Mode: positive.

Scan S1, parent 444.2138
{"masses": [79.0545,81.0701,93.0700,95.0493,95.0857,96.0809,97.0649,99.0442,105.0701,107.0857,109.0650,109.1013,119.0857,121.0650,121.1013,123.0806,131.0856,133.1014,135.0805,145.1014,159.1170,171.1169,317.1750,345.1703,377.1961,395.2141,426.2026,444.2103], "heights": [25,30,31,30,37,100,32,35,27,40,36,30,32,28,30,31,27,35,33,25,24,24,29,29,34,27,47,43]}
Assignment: Mass differences fit H2O to 426.2026. Ranked ion formulas (unconfirmed): C23H30N3O6+ 0.50. If right, neutral C23H29N3O6, [M+H]+. Under C23H30N3O6+: fragments: 426.2026 C23H28N3O5+, 377.1961 C21H29O6+, 345.1703 C20H25O5+, 317.1750 C19H25O4+, 171.1169 C13H15+, 159.1170 C12H15+, 145.1014 C11H13+, 135.0805 C9H11O+, 133.1014 C10H13+, 131.0856 C10H11+, 123.0806 C8H11O+, 121.1013 C9H13+, 121.0650 C8H9O+, 119.0857 C9H11+, 109.1013 C8H13+, 109.0650 C7H9O+, 107.0857 C8H11+, 105.0701 C8H9+, 99.0442 C5H7O2+, 97.0649 C6H9O+, 96.0809 C6H10N+, 95.0857 C7H11+, 95.0493 C6H7O+, 93.0700 C7H9+, 81.0701 C6H9+, 79.0545 C6H7+. Observed at 573 s.

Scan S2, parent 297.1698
{"masses": [81.0701,93.0700,95.0856,105.0700,107.0856,109.0649,109.1013,119.0856,121.1013,123.0805,145.1013,159.1170,163.1119,169.1012,173.0965,177.1275,187.1119,191.1069,197.0965,205.1226,215.1070,219.1381,233.1173,237.1482,247.1333,247.1696,261.1853,265.1439], "heights": [49,48,57,40,60,44,63,40,54,65,70,63,51,51,45,45,78,49,38,97,100,61,64,61,60,47,43,57], "annotation": ["C6H9+","C7H9+","C7H11+","C8H9+","C8H11+","C7H9O+","C8H13+","C9H11+","C9H13+","C8H11O+","C11H13+","C12H15+","C11H15O+","C13H13+","","C12H17O+","C13H15O+","C12H15O2+","C14H13O+","C13H17O2+ (loss of C3H8O3)","C14H15O2+ (loss of C2H10O3)","C14H19O2+ (loss of C2H6O3)","C14H17O3+ (loss of C2H8O2)","C14H21O3+ (loss of C2H4O2)","C15H19O3+ (loss of CH6O2)","","","C15H21O4+ (loss of CH4O)"]}
Assignment: Likely formula C16H24O5 ([M+H]+, ion C16H25O5+). Observed at 569 s.

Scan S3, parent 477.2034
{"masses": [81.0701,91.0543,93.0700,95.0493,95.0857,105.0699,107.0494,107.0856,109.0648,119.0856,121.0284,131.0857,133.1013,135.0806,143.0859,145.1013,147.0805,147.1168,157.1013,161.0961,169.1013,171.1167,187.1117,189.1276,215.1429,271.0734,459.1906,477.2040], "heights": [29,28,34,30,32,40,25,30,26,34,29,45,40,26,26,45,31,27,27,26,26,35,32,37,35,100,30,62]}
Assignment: Ranked ion formulas (unconfirmed): C25H34O7P+ 0.68. If right, neutral C25H33O7P, [M+H]+. Under C25H34O7P+: main product ions: 271.0734 C12H16O5P+, 215.1429 C15H19O+, 189.1276 C13H17O+, 187.1117 C13H15O+, 171.1167 C13H15+, 169.1013 C13H13+, 161.0961 C11H13O+, 157.1013 C12H13+, 147.1168 C11H15+, 147.0805 C10H11O+, 145.1013 C11H13+, 143.0859 C11H11+, 135.0806 C9H11O+, 133.1013 C10H13+, 131.0857 C10H11+, 121.0284 C7H5O2+, 119.0856 C9H11+, 109.0648 C7H9O+, 107.0856 C8H11+, 107.0494 C7H7O+, 105.0699 C8H9+, 95.0857 C7H11+, 95.0493 C6H7O+, 93.0700 C7H9+, 91.0543 C7H7+, 81.0701 C6H9+. Observed at 543 s.

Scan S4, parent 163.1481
{"masses": [79.0544,81.0701,83.0857,89.0600,91.0543,93.0700,95.0492,95.0856,105.0336,105.0697,107.0492,107.0856,109.0650,109.1012,115.0542,117.0699,119.0852,121.0651,121.1013,131.0857,135.0806,135.1169,145.0646,145.1012,163.1483], "heights": [17,28,6,1,19,32,6,30,100,4,2,56,2,2,1,5,2,3,50,4,14,14,2,4,97], "annotation": ["C6H7+ (loss of C6H12)","C6H9+ (loss of C6H10)","C6H11+ (loss of C6H8)","","C7H7+ (loss of C5H12)","C7H9+ (loss of C5H10)","","C7H11+ (loss of C5H8)","","","","C8H11+ (loss of C4H8)","","","","","","","C9H13+ (loss of C3H6)","","","C10H15+ (loss of C2H4)","","","C12H19+ (precursor)"]}
Assignment: Composition C12H19+; not identified further. May be an in-source fragment. Observed at 551 s.

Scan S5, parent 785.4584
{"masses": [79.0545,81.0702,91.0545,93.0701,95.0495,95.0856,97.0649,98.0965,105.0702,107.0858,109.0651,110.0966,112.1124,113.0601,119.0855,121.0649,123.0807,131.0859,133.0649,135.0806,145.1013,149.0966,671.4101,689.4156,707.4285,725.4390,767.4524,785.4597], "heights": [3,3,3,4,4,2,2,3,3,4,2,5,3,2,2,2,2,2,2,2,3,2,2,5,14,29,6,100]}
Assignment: Mass differences fit C2H4O2 to 725.4390. Fragments with one fitting formula: 149.0966 C10H13O+, 145.1013 C11H13+, 135.0806 C9H11O+, 131.0859 C10H11+, 123.0807 C8H11O+, 121.0649 C8H9O+, 119.0855 C9H11+, 113.0601 C6H9O2+, 112.1124 C7H14N+, 110.0966 C7H12N+, 109.0651 C7H9O+, 107.0858 C8H11+, 105.0702 C8H9+, 98.0965 C6H12N+, 97.0649 C6H9O+, 95.0856 C7H11+, 95.0495 C6H7O+, 93.0701 C7H9+, 91.0545 C7H7+, 81.0702 C6H9+, 79.0545 C6H7+. Observed at 528 s.

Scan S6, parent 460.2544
{"masses": [89.0598,93.0700,95.0492,95.0856,107.0857,109.0649,115.0389,119.0855,123.0806,129.0546,133.0861,135.0805,149.0235,165.0913,193.0500,205.0859,231.1013,249.1122,301.1446,333.1333,333.1705,351.1445,361.1656,375.1820,379.1342,393.1970,407.2095,411.1595], "heights": [6,5,5,7,5,6,5,5,6,5,6,5,100,5,9,11,5,12,6,5,6,5,6,5,5,5,6,7], "annotation": ["C4H9O2+","C7H9+","C6H7O+","C7H11+","C8H11+","C7H9O+","C5H7O3+","C9H11+","C8H11O+","C6H9O3+","C6H13O3+","C9H11O+","C8H5O3+","C10H13O2+","C10H9O4+","C12H13O3+","C14H15O3+","C14H17O4+","","","C19H25O5+","","C20H25O6+ (loss of C2H13NO3)","","","","",""]}
Assignment: Tentative composition C22H38NO9+. Observed at 519 s.

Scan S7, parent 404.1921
{"masses": [81.0701,91.0543,93.0700,95.0493,95.0857,105.0336,107.0857,109.0650,109.1015,119.0857,133.0287,135.0806,137.0599,155.0706,159.0653,165.0549,197.0811,203.1071,217.1228,231.1021,245.1178,263.1281,277.1438,305.1388,319.1912,323.1496,337.1645,355.1758], "heights": [4,9,5,9,4,4,4,11,4,4,6,4,100,5,5,36,23,4,5,5,6,6,6,6,5,6,6,5], "annotation": ["C6H9+","C7H7+","C7H9+","C6H7O+","C7H11+","","C8H11+","C7H9O+","","C9H11+","C8H5O2+","C9H11O+","C8H9O2+","C8H11O3+","C7H11O4+","C9H9O3+","C10H13O4+","C13H15O2+","C14H17O2+","","C15H17O3+","C15H19O4+","C16H21O4+","C17H21O5+ (loss of CH9NO4)","","C17H23O6+ (loss of CH7NO3)","",""]}
Assignment: Tentative composition C18H30NO9+. Observed at 536 s.

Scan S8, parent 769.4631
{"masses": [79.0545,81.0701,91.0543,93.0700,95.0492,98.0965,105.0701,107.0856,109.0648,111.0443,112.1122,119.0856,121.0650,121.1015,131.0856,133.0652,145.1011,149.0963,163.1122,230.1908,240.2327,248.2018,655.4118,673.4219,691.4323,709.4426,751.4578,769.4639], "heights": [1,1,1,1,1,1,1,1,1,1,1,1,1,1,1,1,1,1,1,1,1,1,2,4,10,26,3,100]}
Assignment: Mass differences fit C2H4O2 to 709.4426. Fragments with one fitting formula: 95.0492 C6H7O+. Observed at 518 s.

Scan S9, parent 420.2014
{"masses": [81.0700,85.0650,93.0700,95.0493,95.0856,105.0700,107.0856,109.0649,109.1013,115.0392,119.0856,123.0805,125.0963,127.0755,135.0806,145.1015,215.0709,217.0865,251.1070,269.1176,297.1118,311.1269,325.1435,329.1389,343.1546,371.1416,385.2011,403.1707], "heights": [29,48,27,23,30,25,33,32,23,28,25,22,27,36,31,23,38,27,24,74,28,100,27,29,49,22,33,81], "annotation": ["C6H9+","C5H9O+","C7H9+","C6H7O+","C7H11+","C8H9+","C8H11+","C7H9O+","C8H13+","C5H7O3+","C9H11+","C8H11O+","C8H13O+","C7H11O2+","C9H11O+","C11H13+","C13H11O3+","C13H13O3+","","C17H17O3+","","","C20H21O4+ (loss of C2H9NO3)","C19H21O5+ (loss of C3H9NO2)","C20H23O5+ (loss of C2H7NO2)","","",""]}
Assignment: Likely formula C22H26O7 ([M+NH4]+, ion C22H30NO7+). Observed at 548 s.

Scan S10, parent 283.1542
{"masses": [103.0390,107.0856,109.1013,117.0699,129.0699,131.0857,135.0805,137.0962,141.0700,145.1013,149.0963,155.0857,159.0807,163.1120,173.0963,177.0912,183.0807,191.1069,201.0912,205.1225,209.0810,219.1019,219.1744,233.1175,237.1120,247.1696,251.1278,265.1802], "heights": [8,8,10,8,12,28,9,8,9,18,12,33,35,7,76,10,14,22,100,9,10,28,11,27,8,14,11,8], "annotation": ["C4H7O3+","C8H11+","C8H13+","C9H9+","C10H9+","C10H11+","C9H11O+","C9H13O+","C11H9+","C11H13+","C10H13O+","C12H11+","","C11H15O+","C12H13O+","C11H13O2+","C13H11O+","C12H15O2+ (loss of C3H8O3)","C13H13O2+ (loss of C2H10O3)","C13H17O2+ (loss of C2H6O3)","C11H13O4+ (loss of C4H10O)","C13H15O3+ (loss of C2H8O2)","","C14H17O3+ (loss of CH6O2)","C13H17O4+ (loss of C2H6O)","","C14H19O4+ (loss of CH4O)",""]}
Assignment: Likely formula C15H22O5 ([M+H]+, ion C15H23O5+). Observed at 528 s.

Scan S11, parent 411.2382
{"masses": [81.0701,83.0493,93.0699,95.0493,95.0856,97.0650,107.0856,109.0650,109.1013,115.0754,119.0857,121.0650,121.1012,123.0805,125.0598,133.1013,143.0704,145.1013,149.0598,157.1013,163.1118,173.0959,181.1224,241.1235,287.1645,329.1752,347.1861,361.2017], "heights": [6,6,7,6,7,6,8,7,6,6,7,6,9,9,19,7,7,8,7,7,30,6,100,6,6,12,8,12], "annotation": ["C6H9+","C5H7O+","C7H9+","C6H7O+","C7H11+","C6H9O+","C8H11+","C7H9O+","C8H13+","C6H11O2+","C9H11+","C8H9O+","C9H13+","C8H11O+","C7H9O2+","C10H13+","C7H11O3+","C11H13+","C9H9O2+","C12H13+","C11H15O+","C12H13O+","C11H17O2+","","","C20H25O4+ (loss of C2H10O3)","C20H27O5+ (loss of C2H8O2)","C21H29O5+ (loss of CH6O2)"]}
Assignment: Likely formula C22H34O7 ([M+H]+, ion C22H35O7+). Observed at 563 s.

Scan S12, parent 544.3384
{"masses": [79.0545,81.0701,83.0493,84.0558,91.0543,93.0700,95.0494,95.0856,105.0700,107.0856,109.0650,110.0714,119.0856,121.0651,123.0807,124.0871,135.0806,147.0805,153.0912,159.0806,161.0962,177.0912,192.1500,203.1073,208.1447,424.2963,484.3176,544.3387], "heights": [6,5,4,86,5,14,5,5,5,8,8,10,5,6,5,5,6,5,7,5,5,5,4,4,9,9,87,100], "annotation": ["C6H7+","C6H9+","C5H7O+","C3H6N3+","C7H7+","C7H9+","C6H7O+","C7H11+","C8H9+","C8H11+","C7H9O+","C5H8N3+","C9H11+","C8H9O+","C8H11O+","C6H10N3+","C9H11O+","C10H11O+","C9H13O2+","C11H11O+","C11H13O+","C11H13O2+","C11H18N3+","C13H15O2+","C11H18N3O+","C26H38N3O2+","C28H42N3O4+ (loss of C2H4O2)","C30H46N3O6+ (precursor)"]}
Assignment: Likely formula C30H45N3O6 ([M+H]+, ion C30H46N3O6+). Observed at 536 s.

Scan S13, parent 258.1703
{"masses": [81.0701,83.0857,93.0699,95.0856,97.1012,107.0856,109.1013,121.1012,123.0805,133.1013,135.1169,139.1118,163.1119,163.1482,167.1068,173.1326,177.1639,180.1477,180.1747,181.1588,187.1482,205.1588,208.1414,208.1696,223.1695,226.1803,241.1435,241.1799], "heights": [11,6,6,11,6,11,5,14,13,7,9,7,41,25,37,8,6,6,24,10,8,14,7,10,62,100,30,17], "annotation": ["C6H9+","C6H11+","C7H9+","C7H11+","C7H13+","C8H11+","C8H13+","C9H13+","C8H11O+","C10H13+","C10H15+","C9H15O+","C11H15O+ (loss of C2H9NO3)","C12H19+ (loss of CH5NO4)","C10H15O2+ (loss of C3H9NO2)","","","","C12H22N+ (loss of CH2O4)","C12H21O+ (loss of CH3NO3)","","","","","","","C13H21O4+ (loss of NH3)",""]}
Assignment: Tentative composition C13H24NO4+. Observed at 561 s.

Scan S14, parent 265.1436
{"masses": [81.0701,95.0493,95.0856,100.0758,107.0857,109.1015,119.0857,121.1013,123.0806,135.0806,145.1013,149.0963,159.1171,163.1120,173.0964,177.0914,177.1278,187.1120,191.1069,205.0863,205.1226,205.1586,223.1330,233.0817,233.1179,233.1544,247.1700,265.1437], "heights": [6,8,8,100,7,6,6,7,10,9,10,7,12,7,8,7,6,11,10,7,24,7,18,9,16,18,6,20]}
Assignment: Composition C15H21O4+; not identified further. Observed at 534 s.

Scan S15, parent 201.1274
{"masses": [81.0701,91.0545,95.0856,99.0806,105.0700,107.0856,109.0648,109.1014,119.0857,123.0804,123.1170,131.0858,133.1013,137.0595,141.1275,143.0859,145.1014,157.1014,158.1092,159.0806,159.1170,169.1225,171.0810,173.0962,173.1328,183.1170,186.1041,201.1275], "heights": [10,2,6,6,4,2,3,5,5,3,8,5,4,3,78,4,7,4,3,4,17,21,2,6,5,6,75,100], "annotation": ["C6H9+","","C7H11+","C6H11O+","C8H9+ (loss of C6H8O)","","C7H9O+ (loss of C7H8)","C8H13+ (loss of C6H4O)","C9H11+ (loss of C5H6O)","","","C10H11+ (loss of C4H6O)","C10H13+ (loss of C4H4O)","","","C11H11+ (loss of C3H6O)","C11H13+ (loss of C3H4O)","C12H13+ (loss of C2H4O)","","C11H11O+ (loss of C3H6)","C12H15+ (loss of C2H2O)","","","C12H13O+ (loss of C2H4)","C13H17+ (loss of CO)","C14H15+ (loss of H2O)","C13H14O+•","C14H17O+ (precursor)"]}
Assignment: Composition C14H17O+; not identified further. Observed at 567 s.

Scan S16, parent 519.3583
{"masses": [214.1591,215.1670,216.1748,228.1749,229.1827,256.2061,324.2689,364.2639,475.3687,519.3583], "heights": [20,2,2,2,13,9,4,1,100,53], "annotation": ["C15H20N+","","","","C16H23N+•","C18H26N+","C23H34N+","","C32H47N2O+ (loss of CO2)","C33H47N2O3+ (precursor)"]}
Assignment: Likely formula C33H46N2O3 ([M+H]+, ion C33H47N2O3+). Observed at 510 s.

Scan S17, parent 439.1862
{"masses": [81.0701,93.0700,95.0491,95.0855,107.0856,109.0649,119.0858,133.1013,135.0805,145.1015,243.1138,295.1442,305.1289,311.1385,319.1455,323.1393,337.1549,347.1404,353.1483,361.1555,365.1500,379.1667,389.1517,395.1984,397.1762,407.1609,421.1761,439.1867], "heights": [2,2,3,2,3,2,2,2,2,2,10,3,13,12,5,67,15,11,3,26,100,6,9,3,38,15,18,25], "annotation": ["","","","","","","","","","","C14H15N2O2+","","C19H17N2O2+","C18H19N2O3+","","C19H19N2O3+","C20H21N2O3+","C21H19N2O3+ (loss of C3H8O3)","","C22H21N2O3+ (loss of C2H6O3)","C21H21N2O4+ (loss of C3H6O2)","C22H23N2O4+ (loss of C2H4O2)","","","C22H25N2O5+ (loss of C2H2O)","C23H23N2O5+ (loss of CH4O)","C24H25N2O5+ (loss of H2O)","C24H27N2O6+ (precursor)"]}
Assignment: Likely formula C24H26N2O6 ([M+H]+, ion C24H27N2O6+). Observed at 513 s.

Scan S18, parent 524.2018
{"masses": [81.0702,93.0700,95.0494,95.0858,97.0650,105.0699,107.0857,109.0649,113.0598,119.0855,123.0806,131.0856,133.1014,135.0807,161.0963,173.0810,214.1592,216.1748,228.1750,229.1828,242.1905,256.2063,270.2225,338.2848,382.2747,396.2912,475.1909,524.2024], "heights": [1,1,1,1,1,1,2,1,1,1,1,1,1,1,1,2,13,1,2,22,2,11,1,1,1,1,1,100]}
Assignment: Fragments with one fitting formula: 173.0810 C8H13O4+, 133.1014 C10H13+, 109.0649 C7H9O+, 107.0857 C8H11+, 95.0858 C7H11+, 95.0494 C6H7O+. Observed at 533 s.

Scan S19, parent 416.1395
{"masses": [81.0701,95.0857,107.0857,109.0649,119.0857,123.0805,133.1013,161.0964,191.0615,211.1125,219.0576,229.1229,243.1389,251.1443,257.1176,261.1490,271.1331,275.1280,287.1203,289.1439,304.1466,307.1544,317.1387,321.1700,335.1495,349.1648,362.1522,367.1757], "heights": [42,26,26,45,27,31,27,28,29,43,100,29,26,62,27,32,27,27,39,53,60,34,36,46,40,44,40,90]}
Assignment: Likely calcium adduct ion: CaC17H29N2O5Cl+. Observed at 538 s.

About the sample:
Instrument: Q Exactive
Study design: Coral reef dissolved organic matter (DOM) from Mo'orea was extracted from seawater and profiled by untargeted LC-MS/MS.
Run type: standard
Method: Q Exactive LC-MS/MS, PPL extract
Data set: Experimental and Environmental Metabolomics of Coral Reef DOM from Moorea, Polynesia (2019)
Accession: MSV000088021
